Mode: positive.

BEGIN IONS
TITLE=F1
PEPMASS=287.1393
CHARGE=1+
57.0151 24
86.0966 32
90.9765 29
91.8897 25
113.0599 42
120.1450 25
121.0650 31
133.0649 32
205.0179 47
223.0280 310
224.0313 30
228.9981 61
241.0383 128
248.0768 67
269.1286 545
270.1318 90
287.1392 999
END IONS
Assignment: Likely formula C16H18N2O3 ([M+H]+, ion C16H19N2O3+). Elutes at 157 s.

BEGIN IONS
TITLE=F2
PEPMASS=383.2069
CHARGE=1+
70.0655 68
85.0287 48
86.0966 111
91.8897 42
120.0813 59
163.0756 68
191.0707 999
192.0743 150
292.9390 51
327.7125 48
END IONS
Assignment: Small ions: 120.0813 C8H10N+, 86.0966 C5H12N+, 70.0655 C4H8N+. Formula: undetermined. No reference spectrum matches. Elutes at 158 s.

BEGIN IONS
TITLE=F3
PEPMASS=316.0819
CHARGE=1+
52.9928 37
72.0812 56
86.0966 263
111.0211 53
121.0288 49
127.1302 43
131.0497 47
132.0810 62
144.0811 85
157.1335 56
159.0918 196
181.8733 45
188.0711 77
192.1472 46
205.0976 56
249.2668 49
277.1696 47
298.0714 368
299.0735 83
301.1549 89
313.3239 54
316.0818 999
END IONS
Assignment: Mass differences fit H2O to 298.0714. Small ions: 144.0811 C10H10N+, 132.0810 C9H10N+, 86.0966 C5H12N+, 72.0812 C4H10N+. Often a marker: 86.0966 (leucine or isoleucine immonium); isomers are possible. Formula: undetermined. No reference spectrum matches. Elutes at 160 s.

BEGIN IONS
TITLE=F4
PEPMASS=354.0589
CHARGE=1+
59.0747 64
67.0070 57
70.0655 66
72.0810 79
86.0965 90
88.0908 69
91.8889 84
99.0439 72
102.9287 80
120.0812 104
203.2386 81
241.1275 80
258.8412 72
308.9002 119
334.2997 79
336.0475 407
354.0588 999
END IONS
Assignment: The ion is C16H13NNaO7+. This ion alone may not settle the call. Elutes at 170 s.

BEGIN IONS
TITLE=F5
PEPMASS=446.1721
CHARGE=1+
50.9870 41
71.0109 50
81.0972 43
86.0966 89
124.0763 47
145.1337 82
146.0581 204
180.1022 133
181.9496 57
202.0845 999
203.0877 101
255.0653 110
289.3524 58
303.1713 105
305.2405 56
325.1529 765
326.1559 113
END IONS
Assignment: Small ions: 145.1337 C7H17N2O+, 86.0966 C5H12N+. Candidate ion formulas, none certain: C20H29N3NaO5S+ (score 0.09, explains 82%). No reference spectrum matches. Elutes at 179 s.

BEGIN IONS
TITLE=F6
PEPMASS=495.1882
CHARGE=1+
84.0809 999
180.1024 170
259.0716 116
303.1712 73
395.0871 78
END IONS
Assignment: Candidate ion formulas, none certain: C25H27N4O7+ (score 0.58, explains 81%). The first would be C25H26N4O7 as [M+H]+. Assuming C25H27N4O7+: fragment formulas: 395.0871 C20H15N2O7+, 303.1712 C17H23N2O3+, 259.0716 C13H11N2O4+, 180.1024 C10H14NO2+, 84.0809 C5H10N+. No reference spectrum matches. Elutes at 181 s.

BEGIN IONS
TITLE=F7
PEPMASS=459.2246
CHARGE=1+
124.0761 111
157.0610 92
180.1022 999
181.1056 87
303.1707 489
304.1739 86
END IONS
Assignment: Small ions: 157.0610 C6H9N2O3+, 124.0761 C7H10NO+. Candidate ion formulas, none certain: C23H31N4O6+ (score 0.42, explains 80%). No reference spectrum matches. Elutes at 184 s.

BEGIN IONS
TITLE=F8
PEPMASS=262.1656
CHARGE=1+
80.9481 93
90.9768 181
91.0543 87 C7H7+ (loss of C5H17NO5)
99.0802 79 C6H11O+ (loss of C6H13NO4)
111.0443 234 C6H7O2+ (loss of C6H17NO3)
117.0701 71 C9H9+ (loss of C3H15NO5)
147.1172 113 C11H15+ (loss of CH9NO5)
163.1118 210 C11H15O+ (loss of CH9NO4)
165.1277 72 C11H17O+ (loss of CH7NO4)
169.1159 65
173.0962 66 C12H13O+ (loss of H11NO4)
181.1079 79 C7H17O5+ (loss of C5H7N)
181.1226 304 C11H17O2+ (loss of CH7NO3)
191.1075 384 C12H15O2+ (loss of H9NO3)
198.0921 112
198.1494 172 C11H20NO2+ (loss of CH2O2 + H2O)
209.1180 127 C12H17O3+ (loss of 2 H2O + NH3)
216.1021 999
217.1061 147
227.1279 738 C12H19O4+ (loss of H2O + NH3)
228.1306 144
240.0365 69
END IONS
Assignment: Likely formula C12H20O5 ([M+NH4]+, ion C12H24NO5+). A better scan would help confirm this. Elutes at 194 s.
Ranked candidates for C12H20O5 [M+NH4]+: 0.30 4-Oxododecanedioic acid, O=C(O)CCCCCCCC(=O)CCC(=O)O | 0.03 6-Oxododecanedioic acid, O=C(O)CCCCCC(=O)CCCCC(=O)O | 0.67 not listed

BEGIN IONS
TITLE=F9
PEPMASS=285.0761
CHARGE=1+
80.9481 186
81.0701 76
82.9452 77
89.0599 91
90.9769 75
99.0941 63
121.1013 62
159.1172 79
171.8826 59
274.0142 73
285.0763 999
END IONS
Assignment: The ion is C16H13O5+. A better scan would help confirm this. Elutes at 205 s.

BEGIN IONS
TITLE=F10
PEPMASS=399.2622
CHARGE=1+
57.0704 90 C4H9+
71.0859 179 C5H11+
73.9119 59
76.0721 63
80.9480 71
81.0702 53 C6H9+
84.0810 56 C5H10N+
85.1015 76 C6H13+
90.9767 86
91.8881 68
95.0855 60 C7H11+
101.0600 191 C5H9O2+
111.0443 181 C6H7O2+
129.0549 160 C6H9O3+
145.1017 55 C11H13+
147.0657 121
158.0262 63
166.9251 60
273.1318 86
284.0182 62
350.1972 61
399.2620 999 C22H36N2NaO3+ precursor
END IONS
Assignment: Likely formula C22H36N2O3 ([M+Na]+, ion C22H36N2NaO3+). This ion alone may not settle the call. Elutes at 221 s.

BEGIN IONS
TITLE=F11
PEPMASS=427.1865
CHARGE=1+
84.0810 195 C5H10N+
86.0966 160 C5H12N+
123.1171 60 C9H15+
124.1126 47 C8H14N+
126.0222 47
165.0913 999 C10H13O2+
166.0944 58
276.1267 112 C18H16N2O+•
282.0768 87 C16H12NO4+ (loss of C7H15NO2)
298.0717 69 C16H12NO5+ (loss of C7H15NO)
324.0862 59
342.0974 54 C18H16NO6+ (loss of C5H11N)
409.1754 87 C23H25N2O5+ (loss of H2O)
427.1862 41 C23H27N2O6+ precursor
END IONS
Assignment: Ion formula probably C23H27N2O6+. Elutes at 221 s.
Ranked candidates for C23H26N2O6 [M+H]+: 0.10 COc1ccc(N2C(=O)CC(N(CCc3ccc(OC)c(OC)c3)C(C)=O)C2=O)cc1 | 0.09 COC(=O)c1ccc(N2C(=O)CC(N(C)CCc3ccc(OC)c(OC)c3)C2=O)cc1 | 0.81 not listed

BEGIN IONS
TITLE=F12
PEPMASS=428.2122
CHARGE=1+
69.0702 82 C5H9+
84.0810 999 C5H10N+
86.0965 411 C5H12N+
91.8888 126
105.0792 59
112.0758 131 C6H10NO+
115.8645 63
126.0223 100 C2H8NO3S+
165.0913 760 C10H13O2+
166.0946 68
208.0647 58 C7H14NO4S+
219.1131 258
238.1014 75
295.1531 70 C20H23S+ (loss of CH11NO6)
326.1031 166
339.3505 77
411.1918 460
412.1942 127
END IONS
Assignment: Likely formula C21H33NO6S ([M+H]+, ion C21H34NO6S+). A better scan would help confirm this. Elutes at 223 s.
Ranked candidates for C21H33NO6S [M+H]+: 0.18 Cc1c(C)c2c(c(C)c1O)CCC(C)(CCCC(C)C(=O)NCCS(=O)(=O)O)O2 (in silico) | 0.82 not listed

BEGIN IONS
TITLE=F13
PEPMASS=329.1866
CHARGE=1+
91.8889 100
138.0917 101 C8H12NO+ (loss of C11H13NO2)
144.0813 47 C10H10N+ (loss of C9H15NO3)
186.0922 83 C12H12NO+ (loss of C7H13NO2)
192.1025 70 C11H14NO2+ (loss of C8H11NO)
204.1023 999 C12H14NO2+ (loss of C7H11NO)
205.1057 103
206.1183 61 C12H16NO2+ (loss of C7H9NO)
END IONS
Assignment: Likely formula C19H24N2O3 ([M+H]+, ion C19H25N2O3+). Elutes at 231 s.
Ranked candidates for C19H24N2O3 [M+H]+: 0.07 CC(C)(C)c1cnc(CN2CCC(CC(=O)O)c3ccccc32)o1 (in silico) | 0.06 CC(C)(C)c1coc(CN2CCC(CC(=O)O)c3ccccc32)n1 (in silico) | 0.87 not listed

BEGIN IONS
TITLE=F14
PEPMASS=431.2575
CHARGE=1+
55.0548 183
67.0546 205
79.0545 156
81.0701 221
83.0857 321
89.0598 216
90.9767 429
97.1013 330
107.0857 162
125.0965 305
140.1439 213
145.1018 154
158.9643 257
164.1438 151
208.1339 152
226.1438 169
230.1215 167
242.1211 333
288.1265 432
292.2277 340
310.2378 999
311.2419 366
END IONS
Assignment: Small ions: 164.1438 C11H18N+, 145.1018 C11H13+, 140.1439 C9H18N+, 125.0965 C8H13O+, 107.0857 C8H11+, 97.1013 C7H13+, 89.0598 C4H9O2+, 83.0857 C6H11+, 81.0701 C6H9+, 79.0545 C6H7+, 67.0546 C5H7+, 55.0548 C4H7+. Often a marker: 89.0598 (polyethylene glycol unit); isomers are possible. Formula: undetermined. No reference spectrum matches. Elutes at 239 s.

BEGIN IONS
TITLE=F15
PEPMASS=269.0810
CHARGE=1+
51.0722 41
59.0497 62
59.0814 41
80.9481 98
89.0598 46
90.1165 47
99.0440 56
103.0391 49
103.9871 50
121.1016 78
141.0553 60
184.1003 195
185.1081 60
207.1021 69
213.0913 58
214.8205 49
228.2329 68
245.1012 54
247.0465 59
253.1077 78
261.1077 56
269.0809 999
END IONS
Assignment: The ion is C16H13O4+. A better scan would help confirm this. Elutes at 244 s.

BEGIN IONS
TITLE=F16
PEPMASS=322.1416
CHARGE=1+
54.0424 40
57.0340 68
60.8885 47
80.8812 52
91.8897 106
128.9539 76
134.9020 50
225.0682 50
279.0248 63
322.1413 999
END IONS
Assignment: The ion is C18H21NNaO3+. This ion alone may not settle the call. Elutes at 253 s.

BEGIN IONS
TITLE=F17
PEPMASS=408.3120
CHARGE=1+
81.0703 60 C6H9+
91.8897 105
105.0703 43 C8H9+
107.0859 52 C8H11+
145.1015 62 C11H13+
147.1176 42 C11H15+
159.1174 78 C12H15+
199.1489 44 C15H19+
209.1331 51 C16H17+ (loss of C8H25NO4)
213.1648 57 C16H21+ (loss of C8H21NO4)
227.1439 49
227.1804 52
245.1541 62
319.2434 99 C24H31+ (loss of H11NO4)
337.2536 103 C24H33O+ (loss of H9NO3)
355.2634 999 C24H35O2+ (loss of 2 H2O + NH3)
356.2668 253
373.2740 222 C24H37O3+ (loss of H2O + NH3)
374.2779 76
END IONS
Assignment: [M+NH4]+ of C24H38O4; a weak lead is 7alpha-hydroxy-3-oxo-5beta-cholan-24-oate, CC(CCC(=O)O)C1CCC2C3C(O)CC4CC(=O)CCC4(C)C3CCC12C or something close to it. Likely class: Steroids and steroid derivatives. Elutes at 257 s.
Ranked candidates for C24H38O4 [M+NH4]+: 0.30 Apocholic acid, CC(CCC(=O)O)C1CCC2=C3CCC4CC(O)CCC4(C)C3CC(O)C21C | 0.12 7alpha-hydroxy-3-oxo-5beta-cholan-24-oate, CC(CCC(=O)O)C1CCC2C3C(O)CC4CC(=O)CCC4(C)C3CCC12C | 0.58 not listed

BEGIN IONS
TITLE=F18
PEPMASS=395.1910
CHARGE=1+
71.0495 49 C4H7O+
75.0443 50 C3H7O2+
81.0337 45 C5H5O+
85.0286 68 C4H5O2+
91.8877 40
91.8902 60
95.0492 199 C6H7O+
99.0442 238 C5H7O2+
109.0287 95 C6H5O2+
125.0601 116 C7H9O2+
127.0757 79 C7H11O2+
141.0551 73 C7H9O3+
155.0706 999 C8H11O3+
156.0738 79
173.0813 74 C8H13O4+
195.1236 46 C8H19O5+
END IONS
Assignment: Likely formula C17H30O10 ([M+H]+, ion C17H31O10+). Elutes at 260 s.
Ranked candidates for C17H30O10 [M+H]+: 0.10 COCC1OC(OC2C3COC(O3)C(OC)C2OC)C(OC)C(OC)C1O (in silico) | 0.03 COCC1OC(OC2C3COC(O3)C(O)C2OC)C(OC)C(OC)C1OC (in silico) | 0.03 COCC1OC(OC2C=C(OC)C(O)OC2CO)C(OC)C(OC)C1OC | 0.03 COCC1OC(OC2C3COC(O3)C(OC)C2OC)C(O)C(OC)C1OC (in silico) | 0.81 not listed

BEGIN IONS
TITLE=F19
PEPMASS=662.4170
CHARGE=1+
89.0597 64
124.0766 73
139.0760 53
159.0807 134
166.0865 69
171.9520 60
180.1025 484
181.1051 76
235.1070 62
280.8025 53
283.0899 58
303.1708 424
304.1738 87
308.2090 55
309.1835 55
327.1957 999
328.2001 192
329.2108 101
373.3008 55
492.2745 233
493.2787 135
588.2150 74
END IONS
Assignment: Small ions: 139.0760 C8H11O2+, 89.0597 C4H9O2+. Formula: undetermined. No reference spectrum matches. Elutes at 260 s.

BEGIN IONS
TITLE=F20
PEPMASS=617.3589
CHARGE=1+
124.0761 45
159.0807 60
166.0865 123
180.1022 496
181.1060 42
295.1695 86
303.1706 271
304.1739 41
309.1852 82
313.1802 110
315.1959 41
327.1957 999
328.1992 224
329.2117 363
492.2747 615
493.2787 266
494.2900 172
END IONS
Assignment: Candidate ion formulas, none certain: C37H49N2O6+ (score 0.34, explains 88%). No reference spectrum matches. Elutes at 261 s.

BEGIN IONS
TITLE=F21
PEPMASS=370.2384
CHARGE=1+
64.8973 57
67.0547 62 C5H7+
72.0812 305 C4H10N+
79.0545 71 C6H7+
81.0702 65 C6H9+
91.0543 80 C7H7+
93.0699 92 C7H9+
95.0856 137 C7H11+
98.0603 147 C5H8NO+
107.0855 62 C8H11+
111.9238 61
123.0443 464 C7H7O2+
133.9949 63
137.0237 59 C7H5O3+
149.0602 124 C9H9O2+
159.0800 70 C11H11O+
161.0601 106 C10H9O2+
229.1213 78
271.1694 102 C18H23O2+ (loss of C5H9NO)
370.2382 999 C23H32NO3+ precursor
END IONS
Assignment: Likely formula C23H31NO3 ([M+H]+, ion C23H32NO3+). Elutes at 304 s.
Ranked candidates for C23H31NO3 [M+H]+: 0.13 O=C(C=CC=CCCCCCCC=Cc1ccc(O)c(O)c1)N1CCCC1 (in silico) | 0.87 not listed

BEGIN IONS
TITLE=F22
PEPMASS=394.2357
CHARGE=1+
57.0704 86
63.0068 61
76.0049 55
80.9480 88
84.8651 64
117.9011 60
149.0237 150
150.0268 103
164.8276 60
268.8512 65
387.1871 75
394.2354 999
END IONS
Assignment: The ion is C23H33NNaO3+. This ion alone may not settle the call. Elutes at 311 s.

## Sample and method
Sample origin: Homo sapiens
Instrument: Q Exactive
Preparation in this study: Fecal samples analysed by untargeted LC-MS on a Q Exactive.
Material: feces
Clinical group: inflammatory bowel disease
Data set: IBD Stool Samples Metabolomics
